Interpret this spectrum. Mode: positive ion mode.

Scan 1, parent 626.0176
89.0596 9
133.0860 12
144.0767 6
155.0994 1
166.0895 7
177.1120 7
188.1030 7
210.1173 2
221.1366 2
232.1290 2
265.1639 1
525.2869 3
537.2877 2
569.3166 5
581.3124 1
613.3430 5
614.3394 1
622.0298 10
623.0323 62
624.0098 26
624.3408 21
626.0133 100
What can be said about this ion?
Fragments with one fitting formula: 144.0767 C5H10N3O2+, 133.0860 C6H13O3+, 89.0596 C4H9O2+. Possible markers: 133.0860 (polyethylene glycol unit). No confident formula. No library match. Retention 4.4 min.

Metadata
Species: Homo sapiens
Mass spectrometer: maXis
Preparation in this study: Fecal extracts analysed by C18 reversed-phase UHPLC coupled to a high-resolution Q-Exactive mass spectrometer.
Material: feces
Clinical group: Crohn's disease
Data set: IBD Severity Part 2 Human Samples
